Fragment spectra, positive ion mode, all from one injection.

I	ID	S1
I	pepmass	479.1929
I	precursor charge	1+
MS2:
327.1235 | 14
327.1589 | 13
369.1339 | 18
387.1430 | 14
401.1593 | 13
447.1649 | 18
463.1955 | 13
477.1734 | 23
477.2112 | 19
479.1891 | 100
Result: Tentative composition C24H31O10+. Estimated probability 0.59. Retention time: 461 s.
Peak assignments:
m/z 479.1891 C24H31O10+ precursor
m/z 447.1649 C23H27O9+ loss of CH4O
m/z 401.1593 C22H25O7+ loss of C2H6O3
m/z 387.1430 C21H23O7+ loss of C3H8O3
m/z 369.1339 C21H21O6+ loss of C3H10O4
m/z 327.1589 C20H23O4+ loss of C4H8O6
m/z 327.1235 C19H19O5+ loss of C5H12O5

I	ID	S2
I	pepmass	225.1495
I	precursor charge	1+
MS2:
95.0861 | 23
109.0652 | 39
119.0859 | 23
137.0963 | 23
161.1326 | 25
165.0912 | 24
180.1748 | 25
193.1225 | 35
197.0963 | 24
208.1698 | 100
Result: Ion C13H21O3+, likely [M+H]+ of C13H20O3; structure open. Estimated probability 0.96. Retention time: 460 s.
Peak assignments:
m/z 193.1225 C12H17O2+ loss of CH4O
m/z 165.0912 C10H13O2+ loss of C3H8O
m/z 161.1326 C12H17+ loss of CH2O2 + H2O
m/z 137.0963 C9H13O+ loss of C4H8O2
m/z 119.0859 C9H11+ loss of C4H10O3
m/z 109.0652 C7H9O+ loss of C6H12O2
m/z 95.0861 C7H11+ loss of C6H10O3

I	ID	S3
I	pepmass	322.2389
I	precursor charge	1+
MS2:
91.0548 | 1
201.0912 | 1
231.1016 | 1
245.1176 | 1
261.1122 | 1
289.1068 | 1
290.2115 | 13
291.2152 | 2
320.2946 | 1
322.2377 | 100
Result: Ion C19H32NO3+, likely [M+H]+ of C19H31NO3; structure open. Estimated probability 0.76. Retention time: 457 s.
Peak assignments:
m/z 322.2377 C19H32NO3+ precursor
m/z 290.2115 C18H28NO2+ loss of CH4O
m/z 91.0548 C7H7+

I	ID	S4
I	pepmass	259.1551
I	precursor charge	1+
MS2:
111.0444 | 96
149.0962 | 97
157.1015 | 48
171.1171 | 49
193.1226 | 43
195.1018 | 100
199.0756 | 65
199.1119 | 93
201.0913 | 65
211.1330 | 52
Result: Ion C13H23O5+, likely [M+H]+ of C13H22O5; structure open. A better scan would help confirm this. Estimated probability 0.81. Retention time: 456 s.
Peak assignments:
m/z 211.1330 C12H19O3+ loss of CH4O2
m/z 195.1018 C11H15O3+ loss of C2H8O2
m/z 193.1226 C12H17O2+ loss of CH6O3
m/z 157.1015 C12H13+ loss of CH10O5
m/z 149.0962 C10H13O+ loss of C3H10O4
m/z 111.0444 C6H7O2+ loss of C7H16O3

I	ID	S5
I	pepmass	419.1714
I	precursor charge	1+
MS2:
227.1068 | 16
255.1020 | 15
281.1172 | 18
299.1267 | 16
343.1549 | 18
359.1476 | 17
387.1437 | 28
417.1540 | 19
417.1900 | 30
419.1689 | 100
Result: Tentative composition C22H27O8+. Estimated probability 0.85. Retention time: 458 s.
Peak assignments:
m/z 419.1689 C22H27O8+ precursor
m/z 387.1437 C21H23O7+ loss of CH4O
m/z 343.1549 C20H23O5+ loss of C2H4O3
m/z 281.1172 C18H17O3+ loss of C4H10O5
m/z 255.1020 C16H15O3+ loss of C6H12O5
m/z 227.1068 C15H15O2+ loss of C7H12O6

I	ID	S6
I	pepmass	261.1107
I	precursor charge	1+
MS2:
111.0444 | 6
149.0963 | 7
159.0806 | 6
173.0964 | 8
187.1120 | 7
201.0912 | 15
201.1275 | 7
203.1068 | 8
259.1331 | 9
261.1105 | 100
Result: Ion C13H18NaO4+, likely [M+Na]+ of C13H18O4; structure open. Estimated probability 0.84. Retention time: 456 s.
Peak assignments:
m/z 261.1105 C13H18NaO4+ precursor
m/z 203.1068 C13H15O2+ loss of H3NaO2
m/z 201.0912 C13H13O2+ loss of H5NaO2
m/z 187.1120 C13H15O+ loss of H3NaO3
m/z 173.0964 C12H13O+ loss of CH5NaO3
m/z 159.0806 C11H11O+ loss of C2H7NaO3
m/z 149.0963 C10H13O+ loss of C3H5NaO3
m/z 111.0444 C6H7O2+ loss of C7H11NaO2

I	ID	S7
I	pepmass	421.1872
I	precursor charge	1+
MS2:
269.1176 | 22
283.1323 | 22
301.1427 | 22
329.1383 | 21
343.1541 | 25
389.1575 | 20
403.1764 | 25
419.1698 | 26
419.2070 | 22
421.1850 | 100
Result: Ion C22H29O8+, likely [M+H]+ of C22H28O8; structure open. Estimated probability 0.92. Retention time: 463 s.
Peak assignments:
m/z 421.1850 C22H29O8+ precursor
m/z 403.1764 C22H27O7+ loss of H2O
m/z 343.1541 C20H23O5+ loss of C2H6O3
m/z 329.1383 C19H21O5+ loss of C3H8O3
m/z 301.1427 C18H21O4+ loss of C4H8O4
m/z 283.1323 C18H19O3+ loss of C4H10O5
m/z 269.1176 C17H17O3+ loss of C5H12O5

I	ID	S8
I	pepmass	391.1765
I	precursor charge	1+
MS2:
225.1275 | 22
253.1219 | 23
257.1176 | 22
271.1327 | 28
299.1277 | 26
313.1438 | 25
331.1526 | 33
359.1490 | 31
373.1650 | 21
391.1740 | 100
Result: Ion C21H27O7+, likely [M+H]+ of C21H26O7; structure open. Estimated probability 0.97. Retention time: 456 s.
Peak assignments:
m/z 391.1740 C21H27O7+ precursor
m/z 373.1650 C21H25O6+ loss of H2O
m/z 359.1490 C20H23O6+ loss of CH4O
m/z 313.1438 C19H21O4+ loss of C2H6O3
m/z 299.1277 C18H19O4+ loss of C3H8O3
m/z 271.1327 C17H19O3+ loss of C4H8O4
m/z 257.1176 C16H17O3+ loss of C5H10O4
m/z 253.1219 C17H17O2+ loss of C4H10O5
m/z 225.1275 C16H17O+ loss of C5H10O6

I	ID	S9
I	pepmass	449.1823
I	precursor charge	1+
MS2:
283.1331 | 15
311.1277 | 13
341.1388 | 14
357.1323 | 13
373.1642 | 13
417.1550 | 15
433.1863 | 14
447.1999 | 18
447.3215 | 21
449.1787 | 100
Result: Tentative composition C23H29O9+. Estimated probability 0.85. Retention time: 456 s.
Peak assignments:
m/z 449.1787 C23H29O9+ precursor
m/z 417.1550 C22H25O8+ loss of CH4O
m/z 373.1642 C21H25O6+ loss of C2H4O3
m/z 357.1323 C20H21O6+ loss of C3H8O3
m/z 341.1388 C20H21O5+ loss of C3H8O4
m/z 311.1277 C19H19O4+ loss of C4H10O5
m/z 283.1331 C18H19O3+ loss of C5H10O6

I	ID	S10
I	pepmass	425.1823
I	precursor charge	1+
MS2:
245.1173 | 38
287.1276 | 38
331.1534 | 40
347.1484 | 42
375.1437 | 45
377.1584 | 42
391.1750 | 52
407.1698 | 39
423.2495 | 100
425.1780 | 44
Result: Ion C21H29O9+, likely [M+H]+ of C21H28O9; structure open. Estimated probability 0.83. Retention time: 457 s.
Peak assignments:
m/z 425.1780 C21H29O9+ precursor
m/z 407.1698 C21H27O8+ loss of H2O
m/z 377.1584 C20H25O7+ loss of CH4O2
m/z 375.1437 C20H23O7+ loss of CH6O2
m/z 347.1484 C19H23O6+ loss of C2H6O3
m/z 331.1534 C19H23O5+ loss of C2H6O4
m/z 287.1276 C17H19O4+ loss of C4H10O5
m/z 245.1173 C15H17O3+ loss of C6H12O6

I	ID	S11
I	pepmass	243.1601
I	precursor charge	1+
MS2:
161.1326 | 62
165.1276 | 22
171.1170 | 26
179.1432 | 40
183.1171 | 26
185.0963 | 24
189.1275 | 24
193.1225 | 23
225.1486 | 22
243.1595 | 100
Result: Ion C13H23O4+, likely [M+H]+ of C13H22O4; structure open. Estimated probability 0.86. Retention time: 459 s.
Peak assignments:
m/z 243.1595 C13H23O4+ precursor
m/z 225.1486 C13H21O3+ loss of H2O
m/z 193.1225 C12H17O2+ loss of CH6O2
m/z 189.1275 C13H17O+ loss of 3 H2O
m/z 179.1432 C12H19O+ loss of CH2O2 + H2O
m/z 171.1170 C13H15+ loss of H8O4
m/z 165.1276 C11H17O+ loss of C2H6O3
m/z 161.1326 C12H17+ loss of CH6O4

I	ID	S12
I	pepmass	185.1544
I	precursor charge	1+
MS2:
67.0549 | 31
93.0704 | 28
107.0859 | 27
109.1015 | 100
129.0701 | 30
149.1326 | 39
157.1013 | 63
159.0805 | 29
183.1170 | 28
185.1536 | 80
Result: Ion C11H21O2+, likely [M+H]+ of C11H20O2; structure open. Estimated probability 0.88. Retention time: 457 s.
Peak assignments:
m/z 185.1536 C11H21O2+ precursor
m/z 149.1326 C11H17+ loss of 2 H2O
m/z 109.1015 C8H13+ loss of C3H8O2
m/z 107.0859 C8H11+ loss of C3H10O2
m/z 93.0704 C7H9+ loss of C4H12O2
m/z 67.0549 C5H7+ loss of C6H14O2

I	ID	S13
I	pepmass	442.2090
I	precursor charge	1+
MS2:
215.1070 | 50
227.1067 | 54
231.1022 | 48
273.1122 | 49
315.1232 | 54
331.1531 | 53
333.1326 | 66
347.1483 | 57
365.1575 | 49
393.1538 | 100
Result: Tentative composition C21H32NO9+. Estimated probability 0.79. Retention time: 458 s.
Peak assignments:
m/z 393.1538 C20H25O8+ loss of CH7NO
m/z 347.1483 C19H23O6+ loss of C2H9NO3
m/z 333.1326 C18H21O6+ loss of C3H11NO3
m/z 331.1531 C19H23O5+ loss of C2H9NO4
m/z 315.1232 C18H19O5+ loss of C3H13NO4
m/z 231.1022 C14H15O3+
m/z 227.1067 C15H15O2+
m/z 215.1070 C14H15O2+

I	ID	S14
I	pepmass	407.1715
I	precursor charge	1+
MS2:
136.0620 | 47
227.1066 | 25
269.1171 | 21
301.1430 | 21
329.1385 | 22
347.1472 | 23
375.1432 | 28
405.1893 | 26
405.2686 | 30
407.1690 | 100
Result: Ion C21H27O8+, likely [M+H]+ of C21H26O8; structure open. Estimated probability 0.83. Retention time: 458 s.
Peak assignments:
m/z 407.1690 C21H27O8+ precursor
m/z 375.1432 C20H23O7+ loss of CH4O
m/z 329.1385 C19H21O5+ loss of C2H6O3
m/z 301.1430 C18H21O4+ loss of C3H6O4
m/z 269.1171 C17H17O3+ loss of C4H10O5
m/z 227.1066 C15H15O2+ loss of C6H12O6

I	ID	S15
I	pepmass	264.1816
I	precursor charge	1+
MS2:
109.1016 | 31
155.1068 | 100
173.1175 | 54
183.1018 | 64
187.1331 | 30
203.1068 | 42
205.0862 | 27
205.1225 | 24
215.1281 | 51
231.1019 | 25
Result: Tentative composition C12H26NO5+. Estimated probability 0.79. Retention time: 461 s.
Peak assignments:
m/z 215.1281 C11H19O4+ loss of CH7NO
m/z 187.1331 C10H19O3+ loss of C2H7NO2
m/z 183.1018 C10H15O3+ loss of C2H11NO2
m/z 173.1175 C9H17O3+ loss of C3H9NO2
m/z 155.1068 C9H15O2+ loss of C3H11NO3
m/z 109.1016 C8H13+ loss of C4H13NO5

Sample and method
Listed for the study as a whole: Synechococcus, environmental samples
Acquired on: Q Exactive HF-X
Preparation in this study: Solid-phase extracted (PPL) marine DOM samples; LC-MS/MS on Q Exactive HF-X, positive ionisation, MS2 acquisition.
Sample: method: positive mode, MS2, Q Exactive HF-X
Study: DOM Interlab-LCMS 2021 - lab 18
Repository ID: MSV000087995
